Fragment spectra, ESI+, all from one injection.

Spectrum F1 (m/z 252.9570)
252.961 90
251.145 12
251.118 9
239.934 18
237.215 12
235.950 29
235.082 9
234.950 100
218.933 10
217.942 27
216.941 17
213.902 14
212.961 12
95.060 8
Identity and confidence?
Reads as inorganic or metal-containing ion. A better scan would help confirm this. RT = 1.3 min

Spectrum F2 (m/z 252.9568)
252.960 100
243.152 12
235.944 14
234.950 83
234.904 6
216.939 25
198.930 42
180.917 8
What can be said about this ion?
Reads as inorganic or metal-containing ion. RT = 1.3 min

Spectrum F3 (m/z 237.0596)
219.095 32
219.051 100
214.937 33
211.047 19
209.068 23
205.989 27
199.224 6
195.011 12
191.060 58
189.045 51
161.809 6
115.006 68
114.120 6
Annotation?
Precursor loses H2O to 219.051, C3H6 to 195.011. Formula: undetermined. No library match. RT = 1.2 min

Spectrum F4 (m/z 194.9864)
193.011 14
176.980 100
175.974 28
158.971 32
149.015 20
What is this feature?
Reads as inorganic or metal-containing ion. RT = 1.3 min

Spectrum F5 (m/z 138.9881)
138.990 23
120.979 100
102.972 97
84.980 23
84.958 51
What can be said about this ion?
Reads as inorganic or metal-containing ion. A better scan would help confirm this. RT = 1.2 min

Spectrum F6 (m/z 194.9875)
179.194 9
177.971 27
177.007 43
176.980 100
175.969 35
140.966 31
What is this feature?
Reads as inorganic or metal-containing ion. RT = 1.3 min

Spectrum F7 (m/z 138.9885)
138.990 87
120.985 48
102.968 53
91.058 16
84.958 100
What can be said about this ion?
Reads as inorganic or metal-containing ion. A better scan would help confirm this. RT = 1.3 min

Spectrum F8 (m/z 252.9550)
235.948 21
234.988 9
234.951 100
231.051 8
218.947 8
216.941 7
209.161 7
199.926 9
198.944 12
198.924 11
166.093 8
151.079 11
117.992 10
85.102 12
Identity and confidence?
Reads as inorganic or metal-containing ion. RT = 1.2 min

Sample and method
Organism: Homo sapiens
Instrument: maXis
Study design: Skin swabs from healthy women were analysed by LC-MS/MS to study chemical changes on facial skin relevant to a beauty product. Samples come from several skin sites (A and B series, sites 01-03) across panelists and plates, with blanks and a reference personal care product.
Method: C18 reverse phase, ESI positive, maXis
Material: facial skin swab
Clinical group: healthy
Extract: ethanol-water 1:1
Title: Shiseido skin samples
Keywords: skin, beauty products
MassIVE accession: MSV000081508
